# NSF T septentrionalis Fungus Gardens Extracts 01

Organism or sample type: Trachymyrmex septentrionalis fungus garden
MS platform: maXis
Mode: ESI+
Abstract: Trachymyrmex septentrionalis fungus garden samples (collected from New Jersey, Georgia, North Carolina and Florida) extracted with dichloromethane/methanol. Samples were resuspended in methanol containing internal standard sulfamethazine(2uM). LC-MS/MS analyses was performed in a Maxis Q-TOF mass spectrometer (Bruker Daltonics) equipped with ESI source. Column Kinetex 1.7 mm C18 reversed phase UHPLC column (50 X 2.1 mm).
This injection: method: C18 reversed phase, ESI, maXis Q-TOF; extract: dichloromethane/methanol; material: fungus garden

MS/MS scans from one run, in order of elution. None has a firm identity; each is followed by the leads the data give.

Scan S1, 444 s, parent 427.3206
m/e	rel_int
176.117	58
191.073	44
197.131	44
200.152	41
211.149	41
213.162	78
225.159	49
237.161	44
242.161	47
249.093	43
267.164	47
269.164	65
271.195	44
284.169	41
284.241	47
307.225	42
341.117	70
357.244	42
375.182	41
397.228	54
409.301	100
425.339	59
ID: Tentative composition C28H43O3+. Much of the strong signal is not assigned to this ion.

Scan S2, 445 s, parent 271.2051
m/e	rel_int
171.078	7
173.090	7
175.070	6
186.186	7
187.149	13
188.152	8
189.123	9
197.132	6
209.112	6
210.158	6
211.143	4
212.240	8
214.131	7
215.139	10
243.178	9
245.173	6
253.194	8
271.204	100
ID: Tentative composition C19H27O+.

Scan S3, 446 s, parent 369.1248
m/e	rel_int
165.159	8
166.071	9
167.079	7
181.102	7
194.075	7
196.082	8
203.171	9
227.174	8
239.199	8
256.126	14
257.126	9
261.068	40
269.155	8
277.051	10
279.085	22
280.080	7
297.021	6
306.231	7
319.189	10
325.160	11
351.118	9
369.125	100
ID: Ion formula C21H22O4P+; adduct and structure open. This scan alone may not settle the call.

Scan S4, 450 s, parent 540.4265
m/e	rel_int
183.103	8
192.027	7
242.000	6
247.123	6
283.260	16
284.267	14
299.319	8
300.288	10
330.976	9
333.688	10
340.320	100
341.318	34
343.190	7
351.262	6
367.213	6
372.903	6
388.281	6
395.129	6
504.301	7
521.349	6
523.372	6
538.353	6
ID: Tentative composition C31H58NO6+. (p = 0.57).
Annotated peaks: 340.320 C21H42NO2+; 300.288 C18H38NO2+

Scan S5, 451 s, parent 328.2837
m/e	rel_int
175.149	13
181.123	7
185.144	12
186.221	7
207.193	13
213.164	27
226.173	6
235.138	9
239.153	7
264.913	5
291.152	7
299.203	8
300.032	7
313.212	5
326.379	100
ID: Tentative composition C19H38NO3+. This scan alone may not settle the call. Much of the strong signal is not assigned to this ion.

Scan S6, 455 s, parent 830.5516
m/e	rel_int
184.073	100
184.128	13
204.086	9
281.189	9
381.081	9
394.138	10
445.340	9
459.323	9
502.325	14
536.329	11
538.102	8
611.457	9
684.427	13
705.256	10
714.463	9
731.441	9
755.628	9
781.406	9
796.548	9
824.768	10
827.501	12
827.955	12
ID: Tentative composition C44H81NO11P+. (p = 0.64).
Annotated peaks: 459.323 C25H48O5P+; 204.086 C8H14NO5+; 184.073 C5H15NO4P+

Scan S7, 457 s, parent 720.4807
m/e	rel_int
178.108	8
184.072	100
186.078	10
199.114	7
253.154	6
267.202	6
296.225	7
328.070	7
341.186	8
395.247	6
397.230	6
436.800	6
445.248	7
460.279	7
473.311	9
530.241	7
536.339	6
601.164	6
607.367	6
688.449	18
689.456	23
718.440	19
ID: A weak lead: PS 31:1, C37H70NO10P, [M+H]+. (p = 0.57).
Annotated peaks: 341.186 C18H30O4P+; 184.072 C5H15NO4P+; 178.108 C7H16NO4+

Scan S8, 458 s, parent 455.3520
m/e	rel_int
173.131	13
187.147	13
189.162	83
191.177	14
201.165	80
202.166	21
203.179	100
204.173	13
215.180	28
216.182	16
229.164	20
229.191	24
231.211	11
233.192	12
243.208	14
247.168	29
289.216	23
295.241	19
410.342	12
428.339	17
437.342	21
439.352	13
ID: Ion formula C30H47O3+; adduct and structure open. This scan alone may not settle the call. (p = 0.97).
Annotated peaks: 437.342 C30H45O2+ (H2O lost); 295.241 C22H31+; 289.216 C19H29O2+; 247.168 C16H23O2+; 231.211 C17H27+; 215.180 C16H23+; 203.179 C15H23+; 201.165 C15H21+; 187.147 C14H19+

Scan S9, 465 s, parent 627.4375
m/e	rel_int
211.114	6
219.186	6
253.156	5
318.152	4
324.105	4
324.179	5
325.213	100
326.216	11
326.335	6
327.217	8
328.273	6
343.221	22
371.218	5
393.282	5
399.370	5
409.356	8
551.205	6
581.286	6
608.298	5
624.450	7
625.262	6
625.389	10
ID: Tentative composition C35H61O9+. The selected precursor is its M+2 isotope peak.

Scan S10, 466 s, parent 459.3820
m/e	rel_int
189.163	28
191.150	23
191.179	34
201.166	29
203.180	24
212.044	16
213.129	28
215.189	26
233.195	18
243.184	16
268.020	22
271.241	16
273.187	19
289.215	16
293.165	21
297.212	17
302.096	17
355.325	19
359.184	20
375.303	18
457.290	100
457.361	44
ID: Tentative composition C30H51O3+. Much of the strong signal is not assigned to this ion.

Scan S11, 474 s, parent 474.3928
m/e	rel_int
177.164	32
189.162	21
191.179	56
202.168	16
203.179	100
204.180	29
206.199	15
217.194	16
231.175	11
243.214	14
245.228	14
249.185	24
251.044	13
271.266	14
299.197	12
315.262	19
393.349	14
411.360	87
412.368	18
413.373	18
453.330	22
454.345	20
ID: Tentatively Ursolic acid, CC1CCC2(C(=O)O)CCC3(C)C(=CCC4C5(C)CCC(O)C(C)(C)C5CCC43C)C2C1C or a related isomer (C30H48O3, [M+NH4]+). Likely class: Prenol lipids. (p = 0.52).
Annotated peaks: 412.368 C29H48O+•; 411.360 C29H47O+ (CH5NO2 lost); 249.185 C16H25O2+; 231.175 C16H23O+; 217.194 C16H25+; 203.179 C15H23+; 191.179 C14H23+; 177.164 C13H21+
Candidates for C30H48O3 [M+NH4]+, with the chance of each: Ursolic acid, CC1CCC2(C(=O)O)CCC3(C)C(=CCC4C5(C)CCC(O)C(C)(C)C5CCC43C)C2C1C 24%; Oleanolic acid, CC1(C)CCC2(C(=O)O)CCC3(C)C(=CCC4C5(C)CCC(O)C(C)(C)C5CCC43C)C2C1 15%; CC1CCC2(C(=O)O)CCC3(C)C(=CCC4C5(C)CC(O)CC(C)(C)C5CCC43C)C2C1C 12%; CC1CCC2(OC=O)CCC3(C)C(=CCC4C5(C)CCC(O)C(C)(C)C5CCC43C)C2C1C 7%; COC(=O)C12CCC(C)C(C)C1C1=CCC3C4(C)CCC(O)C(C)C4CCC3(C)C1(C)CC2 4%; something else 38%

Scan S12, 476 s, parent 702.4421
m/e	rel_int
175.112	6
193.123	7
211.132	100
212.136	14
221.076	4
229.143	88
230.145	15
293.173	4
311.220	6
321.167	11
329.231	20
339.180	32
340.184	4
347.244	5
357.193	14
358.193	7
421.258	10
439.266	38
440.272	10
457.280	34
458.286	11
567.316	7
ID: Ion C36H64NO12+, likely [M+NH4]+ of C36H60O12; structure open. (p = 0.87).
Annotated peaks: 457.280 C24H41O8+; 421.258 C24H37O6+; 357.193 C21H27NO4+•; 339.180 C18H27O6+; 329.231 C18H33O5+; 311.220 C18H31O4+; 229.143 C12H21O4+; 211.132 C12H19O3+; 175.112 C12H15O+

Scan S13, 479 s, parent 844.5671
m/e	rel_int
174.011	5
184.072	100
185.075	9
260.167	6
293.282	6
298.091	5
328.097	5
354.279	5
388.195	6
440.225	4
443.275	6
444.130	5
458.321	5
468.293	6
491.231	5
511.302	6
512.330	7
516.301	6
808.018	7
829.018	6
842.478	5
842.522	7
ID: Tentative composition C45H83NO11P+. This scan alone may not settle the call. (p = 0.74).
Annotated peaks: 511.302 C24H48O9P+; 443.275 C20H44O8P+; 354.279 C24H36NO+; 328.097 C21H14NO3+; 298.091 C13H16NO7+; 184.072 C5H15NO4P+

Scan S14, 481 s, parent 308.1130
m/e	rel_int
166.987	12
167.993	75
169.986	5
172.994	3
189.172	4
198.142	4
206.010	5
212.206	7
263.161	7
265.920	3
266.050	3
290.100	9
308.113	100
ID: Reads as metal adduct ion. (p = 0.52)

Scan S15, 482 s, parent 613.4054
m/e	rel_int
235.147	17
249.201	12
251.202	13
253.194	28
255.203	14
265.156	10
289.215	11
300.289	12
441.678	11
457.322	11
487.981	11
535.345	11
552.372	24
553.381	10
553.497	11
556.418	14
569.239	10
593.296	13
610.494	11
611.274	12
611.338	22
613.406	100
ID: Ion formula C35H58NaO7+; adduct and structure open. Another ion of the same compound would help confirm this.
